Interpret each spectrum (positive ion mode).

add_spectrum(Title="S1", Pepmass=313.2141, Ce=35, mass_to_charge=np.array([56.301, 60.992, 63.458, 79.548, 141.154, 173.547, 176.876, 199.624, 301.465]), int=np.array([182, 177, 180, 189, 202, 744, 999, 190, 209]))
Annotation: Ion formula C16H34KO3+; adduct and structure open. Another ion of the same compound would help confirm this. Some main peaks are unassigned, so the spectrum may be mixed. Eluted at 9.0 min.

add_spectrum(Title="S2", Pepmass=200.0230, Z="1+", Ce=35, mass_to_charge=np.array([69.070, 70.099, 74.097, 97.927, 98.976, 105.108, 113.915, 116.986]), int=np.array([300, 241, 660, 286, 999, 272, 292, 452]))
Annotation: Reads as inorganic or metal-containing ion. Eluted at 9.1 min.

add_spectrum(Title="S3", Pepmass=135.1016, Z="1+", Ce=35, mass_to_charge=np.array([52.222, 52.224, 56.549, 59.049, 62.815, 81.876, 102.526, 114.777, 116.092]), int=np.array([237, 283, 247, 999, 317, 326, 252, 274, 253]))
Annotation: Ion C6H15O3+, likely [M+H]+ of C6H14O3; structure open. Some main peaks are unassigned, so the spectrum may be mixed. Eluted at 9.1 min.

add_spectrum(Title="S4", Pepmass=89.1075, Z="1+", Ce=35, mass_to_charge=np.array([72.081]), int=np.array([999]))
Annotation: Likely Putrescine, NCCCCN (C4H12N2, [M+H]+). Likely class: Organonitrogen compounds. A better scan would help confirm this. Eluted at 9.1 min.
Peak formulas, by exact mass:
  m/z 72.081 C4H10N+
Chance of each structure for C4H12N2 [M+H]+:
  Putrescine, NCCCCN (0.89)
  none of these (0.11)

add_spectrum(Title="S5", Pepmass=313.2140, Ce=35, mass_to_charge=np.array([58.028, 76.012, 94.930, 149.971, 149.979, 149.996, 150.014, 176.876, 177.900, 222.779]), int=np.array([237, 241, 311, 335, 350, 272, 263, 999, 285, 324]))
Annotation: Ion formula C16H34KO3+; adduct and structure open. Another ion of the same compound would help confirm this. Some main peaks are unassigned, so the spectrum may be mixed. Eluted at 9.1 min.

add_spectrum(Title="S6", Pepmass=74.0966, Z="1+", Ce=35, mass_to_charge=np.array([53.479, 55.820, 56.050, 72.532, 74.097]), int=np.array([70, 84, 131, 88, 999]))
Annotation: Ion formula C4H12N+; adduct and structure open. A better scan would help confirm this. Eluted at 9.0 min.

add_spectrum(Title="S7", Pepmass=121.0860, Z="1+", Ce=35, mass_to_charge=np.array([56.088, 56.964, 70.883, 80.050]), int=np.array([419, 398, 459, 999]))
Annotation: Ion C5H13O3+, likely [M+H]+ of C5H12O3; structure open. Some main peaks are unassigned, so the spectrum may be mixed. Eluted at 9.1 min.

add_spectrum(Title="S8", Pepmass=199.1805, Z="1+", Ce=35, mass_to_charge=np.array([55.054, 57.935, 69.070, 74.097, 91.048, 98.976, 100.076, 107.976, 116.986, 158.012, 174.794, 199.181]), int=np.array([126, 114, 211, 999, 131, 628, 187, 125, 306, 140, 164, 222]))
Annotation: Tentative composition C11H23N2O+. The spectrum may be mixed. Eluted at 9.0 min.

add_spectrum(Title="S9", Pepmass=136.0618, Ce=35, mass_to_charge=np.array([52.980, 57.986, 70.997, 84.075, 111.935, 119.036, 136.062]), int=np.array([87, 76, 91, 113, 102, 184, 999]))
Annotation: Ion formula C5H6N5+; adduct and structure open. Eluted at 9.0 min.

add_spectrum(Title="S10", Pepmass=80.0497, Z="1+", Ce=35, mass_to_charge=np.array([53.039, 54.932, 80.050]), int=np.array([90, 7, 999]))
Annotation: Ion formula C5H6N+; adduct and structure open. A better scan would help confirm this. Eluted at 9.1 min.
Peak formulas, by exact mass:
  m/z 53.039 C4H5+
  m/z 80.050 C5H6N+ precursor

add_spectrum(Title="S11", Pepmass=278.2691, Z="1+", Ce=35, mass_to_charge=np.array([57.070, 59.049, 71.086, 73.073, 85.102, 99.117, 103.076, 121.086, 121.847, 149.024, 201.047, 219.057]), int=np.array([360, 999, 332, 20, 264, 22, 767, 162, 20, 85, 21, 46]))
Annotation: Tentatively 1-[2-(2-methoxyethoxy)ethoxy]decane, CCCCCCCCCCOCCOCCOC or a related isomer (C15H32O3, [M+NH4]+). Likely class: Organooxygen compounds. Eluted at 9.1 min.
Peak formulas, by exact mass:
  m/z 57.070 C4H9+
  m/z 59.049 C3H7O+
  m/z 71.086 C5H11+
  m/z 85.102 C6H13+
  m/z 103.076 C5H11O2+
  m/z 121.086 C5H13O3+
Chance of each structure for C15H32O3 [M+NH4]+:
  1-[2-(2-methoxyethoxy)ethoxy]decane, CCCCCCCCCCOCCOCCOC (0.52)
  2-(1-decoxypropan-2-yloxy)ethanol, CCCCCCCCCCOCC(C)OCCO (0.04)
  none of these (0.44)

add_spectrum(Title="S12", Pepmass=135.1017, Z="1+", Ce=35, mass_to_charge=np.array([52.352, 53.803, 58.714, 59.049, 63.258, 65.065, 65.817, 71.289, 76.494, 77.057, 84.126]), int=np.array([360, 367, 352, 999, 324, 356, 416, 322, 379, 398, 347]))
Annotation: Ion C6H15O3+, likely [M+H]+ of C6H14O3; structure open. Some main peaks are unassigned, so the spectrum may be mixed. Eluted at 9.0 min.

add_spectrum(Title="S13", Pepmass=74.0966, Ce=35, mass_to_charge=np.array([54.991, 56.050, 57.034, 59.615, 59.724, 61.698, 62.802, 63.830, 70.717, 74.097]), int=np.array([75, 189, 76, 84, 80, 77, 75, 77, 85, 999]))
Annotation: Tentative composition C4H12N+. Eluted at 9.1 min.

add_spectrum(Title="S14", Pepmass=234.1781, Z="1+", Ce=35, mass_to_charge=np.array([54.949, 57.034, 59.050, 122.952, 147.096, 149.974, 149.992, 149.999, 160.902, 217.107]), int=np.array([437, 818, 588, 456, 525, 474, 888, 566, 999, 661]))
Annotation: Tentative composition C12H25O4+. What was isolated is the M+1 isotope of that ion. Eluted at 9.0 min.

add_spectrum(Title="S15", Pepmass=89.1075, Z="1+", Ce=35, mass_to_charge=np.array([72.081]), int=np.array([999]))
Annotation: Ion formula C4H13N2+; adduct and structure open. A better scan would help confirm this. Eluted at 9.0 min.
Peak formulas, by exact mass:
  m/z 72.081 C4H10N+
Chance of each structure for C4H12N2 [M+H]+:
  Putrescine, NCCCCN (0.13)
  N-Ethylethylenediamine, CCNCCN (0.05)
  1,1-Dimethylethylenediamine, CN(C)CCN (0.05)
  3-aminopropyl(methanidyl)azanium, [CH2-][NH2+]CCCN (0.03)
  none of these (0.74)

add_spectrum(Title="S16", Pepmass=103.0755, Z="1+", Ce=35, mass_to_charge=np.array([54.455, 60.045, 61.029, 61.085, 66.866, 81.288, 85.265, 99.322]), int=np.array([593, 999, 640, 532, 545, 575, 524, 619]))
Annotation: Ion formula C5H11O2+; adduct and structure open. May be an in-source fragment. Some main peaks are unassigned, so the spectrum may be mixed. Eluted at 9.1 min.

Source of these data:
Sample origin: Vibrio cholerae
Acquired on: Thermo Fusion Orbitrap
Sample metadata: method: hilic pos; material: bacterial cells; strain: N16961 background
Title: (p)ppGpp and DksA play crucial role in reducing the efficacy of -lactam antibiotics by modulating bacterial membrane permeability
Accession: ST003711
